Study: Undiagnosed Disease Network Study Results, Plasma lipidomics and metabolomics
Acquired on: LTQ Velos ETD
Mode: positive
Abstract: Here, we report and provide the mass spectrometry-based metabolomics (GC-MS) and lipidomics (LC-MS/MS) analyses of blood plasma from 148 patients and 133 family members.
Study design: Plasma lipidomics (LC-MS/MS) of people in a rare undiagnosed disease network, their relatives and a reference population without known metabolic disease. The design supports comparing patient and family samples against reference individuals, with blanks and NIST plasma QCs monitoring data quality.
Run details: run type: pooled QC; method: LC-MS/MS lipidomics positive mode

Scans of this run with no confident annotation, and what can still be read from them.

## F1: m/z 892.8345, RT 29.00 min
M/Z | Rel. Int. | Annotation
565.5466 | 5 | 
577.5345 | 14 | 
579.5533 | 4 | 
591.6097 | 89 | C40H79O2+
592.6437 | 3 | 
593.5529 | 100 | C38H73O4+
605.5616 | 81 | 
619.5978 | 23 | 
875.7845 | 14 | 
Assignment: Best ion formula, uncertain: C56H110NO6+.

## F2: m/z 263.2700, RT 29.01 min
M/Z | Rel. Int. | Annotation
104.9927 | 5 | 
132.1388 | 100 | C7H18NO+
146.1546 | 2 | 
Assignment: Best ion formula, uncertain: C14H35N2O2+. Confidence 0.74.

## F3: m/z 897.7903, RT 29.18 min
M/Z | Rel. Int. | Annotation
95.0857 | 2 | C7H11+
577.5225 | 2 | C37H69O4+
591.5379 | 11 | C38H71O4+
592.5409 | 4 | 
593.5525 | 10 | C38H73O4+
594.5566 | 3 | 
599.5050 | 2 | C37H68NaO4+
605.5531 | 9 | C39H73O4+
606.5569 | 3 | 
613.5190 | 11 | C38H70NaO4+
614.5229 | 4 | 
615.5350 | 9 | 
616.5386 | 3 | 
619.5688 | 3 | C40H75O4+
627.5346 | 9 | C39H72NaO4+
628.5388 | 3 | 
641.5508 | 3 | C40H74NaO4+
897.7914 | 100 | C56H106NaO6+ (precursor)
Assignment: Ion C56H106NaO6+, likely [M+Na]+ of C56H106O6; structure open. Class: Glycerolipids. Confidence 0.82.

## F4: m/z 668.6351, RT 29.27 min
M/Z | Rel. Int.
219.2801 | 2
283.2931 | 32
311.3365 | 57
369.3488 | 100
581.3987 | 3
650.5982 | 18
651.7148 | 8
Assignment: The ion is C45H82NO2+.

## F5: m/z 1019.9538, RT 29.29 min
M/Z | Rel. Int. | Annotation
95.0856 | 11 | C7H11+
109.1014 | 10 | C8H13+
121.1014 | 5 | C9H13+
123.1171 | 6 | C9H15+
135.1173 | 11 | C10H15+
147.1175 | 12 | C11H15+
149.1330 | 9 | C11H17+
161.1331 | 12 | C12H17+
175.1489 | 6 | C13H19+
189.1646 | 5 | C14H21+
215.1803 | 5 | C16H23+
247.2433 | 5 | C18H31+
369.3529 | 31 | C27H45+
689.6254 | 10 | C48H81O2+
697.6697 | 6 | C51H85+
737.6993 | 12 | C54H89+
743.6708 | 5 | C52H87O2+
1019.9545 | 100 | C72H123O2+ (precursor)
Assignment: Ion C72H123O2+, likely [M+H]+ of C72H122O2; structure open. This scan alone may not settle the call. Confidence 0.71.
Ranked candidates for C72H122O2 [M+H]+: CC(C)CCCC(C)C1CCC2C3CC=C4CC(CCCCCCCCC=CCCCCCCCC(=O)OC5CCC6(C)C(=CCC7C6CCC6(C)C(C(C)CCCC(C)C)CCC76)C5)CCC4(C)C3CCC12C: 0.25; something else: 0.75

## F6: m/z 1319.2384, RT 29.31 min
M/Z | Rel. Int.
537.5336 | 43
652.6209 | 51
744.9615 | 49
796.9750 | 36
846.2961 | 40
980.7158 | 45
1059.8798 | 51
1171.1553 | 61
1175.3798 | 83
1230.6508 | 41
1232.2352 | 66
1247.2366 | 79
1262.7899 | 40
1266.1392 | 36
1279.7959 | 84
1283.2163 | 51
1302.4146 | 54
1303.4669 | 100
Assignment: The ion is C90H160NO4+. Another ion of the same compound would help confirm this. Much of the strong signal is not assigned to this ion.

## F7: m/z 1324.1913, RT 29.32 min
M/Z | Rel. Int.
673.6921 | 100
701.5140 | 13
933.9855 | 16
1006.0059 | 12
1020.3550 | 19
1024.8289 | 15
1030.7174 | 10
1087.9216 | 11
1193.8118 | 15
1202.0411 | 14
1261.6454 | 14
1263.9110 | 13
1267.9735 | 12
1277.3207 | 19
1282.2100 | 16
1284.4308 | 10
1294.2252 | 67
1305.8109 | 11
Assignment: Best ion formula, uncertain: C90H156NaO4+. Another ion of the same compound would help confirm this.

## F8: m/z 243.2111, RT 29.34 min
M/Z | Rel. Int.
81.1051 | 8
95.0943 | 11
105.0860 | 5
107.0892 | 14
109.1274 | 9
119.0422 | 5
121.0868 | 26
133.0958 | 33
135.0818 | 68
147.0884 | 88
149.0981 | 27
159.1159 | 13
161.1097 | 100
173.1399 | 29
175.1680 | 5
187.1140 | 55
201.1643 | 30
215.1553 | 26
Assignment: The ion is C18H27+. This scan alone may not settle the call. Much of the strong signal is not assigned to this ion.

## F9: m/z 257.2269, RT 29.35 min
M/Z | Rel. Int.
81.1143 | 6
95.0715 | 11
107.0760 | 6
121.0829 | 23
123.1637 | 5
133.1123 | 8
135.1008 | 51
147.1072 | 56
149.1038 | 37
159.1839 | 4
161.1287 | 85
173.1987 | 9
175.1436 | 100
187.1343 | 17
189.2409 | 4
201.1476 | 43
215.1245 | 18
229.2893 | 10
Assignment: The ion is C19H29+. This scan alone may not settle the call. Much of the strong signal is not assigned to this ion.

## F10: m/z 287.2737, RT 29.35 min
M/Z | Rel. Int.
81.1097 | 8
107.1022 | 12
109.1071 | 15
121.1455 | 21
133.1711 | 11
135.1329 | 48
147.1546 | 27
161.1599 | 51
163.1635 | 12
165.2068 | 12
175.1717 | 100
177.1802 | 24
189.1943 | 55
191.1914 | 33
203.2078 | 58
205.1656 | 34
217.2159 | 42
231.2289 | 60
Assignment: The ion is C21H35+. This scan alone may not settle the call. Much of the strong signal is not assigned to this ion.

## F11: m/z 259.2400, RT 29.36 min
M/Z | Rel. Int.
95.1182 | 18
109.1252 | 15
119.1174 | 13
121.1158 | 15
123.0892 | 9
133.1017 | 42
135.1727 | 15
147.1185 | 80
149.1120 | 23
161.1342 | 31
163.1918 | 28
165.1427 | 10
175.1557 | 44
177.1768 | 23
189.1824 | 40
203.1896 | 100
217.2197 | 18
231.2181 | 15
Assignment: No annotation.

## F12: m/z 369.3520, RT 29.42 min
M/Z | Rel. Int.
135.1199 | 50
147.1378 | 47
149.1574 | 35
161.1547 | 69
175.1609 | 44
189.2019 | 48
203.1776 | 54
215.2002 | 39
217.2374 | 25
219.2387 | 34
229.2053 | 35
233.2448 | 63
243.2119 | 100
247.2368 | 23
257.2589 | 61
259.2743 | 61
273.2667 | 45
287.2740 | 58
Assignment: Best ion formula, uncertain: C27H45+. Much of the strong signal is not assigned to this ion.

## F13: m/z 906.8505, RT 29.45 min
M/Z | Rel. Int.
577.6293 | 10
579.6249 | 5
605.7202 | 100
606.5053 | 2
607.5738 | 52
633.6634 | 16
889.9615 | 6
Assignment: Best ion formula, uncertain: C57H112NO6+. This scan alone may not settle the call.

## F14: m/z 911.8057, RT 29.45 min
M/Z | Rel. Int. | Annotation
95.0857 | 2 | C7H11+
109.1015 | 1 | C8H13+
265.2539 | 1 | C18H33O+
267.2696 | 1 | C18H35O+
577.5225 | 2 | C37H69O4+
599.5048 | 2 | C37H68NaO4+
605.5534 | 20 | C39H73O4+
606.5574 | 8 | 
607.5681 | 11 | 
608.5728 | 4 | 
627.5350 | 21 | C39H72NaO4+
628.5393 | 8 | 
629.5500 | 10 | 
630.5548 | 4 | 
633.5842 | 3 | C41H77O4+
655.5668 | 3 | C41H76NaO4+
656.5707 | 1 | 
911.8085 | 100 | C57H108NaO6+ (precursor)
Assignment: Ion C57H108NaO6+, likely [M+Na]+ of C57H108O6; structure open. Class: Glycerolipids. Confidence 0.87.

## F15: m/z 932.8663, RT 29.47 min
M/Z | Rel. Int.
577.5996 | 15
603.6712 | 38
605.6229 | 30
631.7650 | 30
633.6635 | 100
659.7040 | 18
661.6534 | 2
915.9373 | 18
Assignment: Best ion formula, uncertain: C59H114NO6+.

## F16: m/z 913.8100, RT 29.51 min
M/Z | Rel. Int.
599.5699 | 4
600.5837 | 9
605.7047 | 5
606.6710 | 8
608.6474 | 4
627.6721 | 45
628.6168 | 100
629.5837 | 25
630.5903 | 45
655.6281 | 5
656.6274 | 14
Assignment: Best ion formula, uncertain: C57H108NaO6+.

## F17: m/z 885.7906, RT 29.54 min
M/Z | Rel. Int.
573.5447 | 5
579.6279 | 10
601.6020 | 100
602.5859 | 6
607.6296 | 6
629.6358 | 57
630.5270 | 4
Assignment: The ion is C55H106NaO6+. This scan alone may not settle the call.

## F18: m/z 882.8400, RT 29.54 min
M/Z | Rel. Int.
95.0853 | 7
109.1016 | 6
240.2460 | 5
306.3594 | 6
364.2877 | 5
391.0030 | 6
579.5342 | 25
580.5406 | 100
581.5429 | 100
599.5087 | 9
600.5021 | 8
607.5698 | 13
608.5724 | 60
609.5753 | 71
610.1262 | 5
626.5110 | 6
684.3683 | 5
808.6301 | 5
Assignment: The ion is C55H110NO6+. The selected precursor is its M+2 isotope peak.

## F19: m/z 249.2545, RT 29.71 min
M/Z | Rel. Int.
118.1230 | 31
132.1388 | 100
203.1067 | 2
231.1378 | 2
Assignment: Small ions: 132.1388 C7H18NO+, 118.1230 C6H16NO+.

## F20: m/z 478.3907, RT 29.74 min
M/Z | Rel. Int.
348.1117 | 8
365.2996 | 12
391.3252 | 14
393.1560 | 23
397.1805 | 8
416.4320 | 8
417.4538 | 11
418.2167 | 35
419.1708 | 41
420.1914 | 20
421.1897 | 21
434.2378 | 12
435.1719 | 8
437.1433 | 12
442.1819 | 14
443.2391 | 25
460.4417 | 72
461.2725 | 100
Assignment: Best ion formula, uncertain: C29H52NO4+. This scan alone may not settle the call.

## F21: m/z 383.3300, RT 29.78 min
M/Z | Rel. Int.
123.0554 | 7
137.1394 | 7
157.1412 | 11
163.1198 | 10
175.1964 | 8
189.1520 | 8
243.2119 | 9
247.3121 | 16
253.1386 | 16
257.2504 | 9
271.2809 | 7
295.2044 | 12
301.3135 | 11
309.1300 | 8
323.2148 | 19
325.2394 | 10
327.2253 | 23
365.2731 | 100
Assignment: Best ion formula, uncertain: C27H43O+. This scan alone may not settle the call.

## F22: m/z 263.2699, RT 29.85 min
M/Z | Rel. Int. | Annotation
104.9926 | 7 | 
132.1388 | 100 | C7H18NO+
146.1544 | 2 | 
Assignment: Best ion formula, uncertain: C14H35N2O2+. Confidence 0.74.

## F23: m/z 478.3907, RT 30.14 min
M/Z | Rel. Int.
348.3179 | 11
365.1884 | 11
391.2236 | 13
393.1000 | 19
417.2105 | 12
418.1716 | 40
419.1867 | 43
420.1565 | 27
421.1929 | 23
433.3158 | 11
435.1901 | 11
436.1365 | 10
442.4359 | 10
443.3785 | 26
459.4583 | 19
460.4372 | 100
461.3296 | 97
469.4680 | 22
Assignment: Best ion formula, uncertain: C29H52NO4+.

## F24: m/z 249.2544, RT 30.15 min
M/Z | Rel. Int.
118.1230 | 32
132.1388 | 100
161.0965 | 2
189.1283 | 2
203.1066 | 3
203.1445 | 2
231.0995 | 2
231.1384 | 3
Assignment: Small ions: 132.1388 C7H18NO+, 118.1230 C6H16NO+.

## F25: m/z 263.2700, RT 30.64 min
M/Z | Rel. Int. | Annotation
104.9926 | 8 | 
132.1387 | 100 | C7H18NO+
Assignment: Best ion formula, uncertain: C14H35N2O2+. Confidence 0.74.
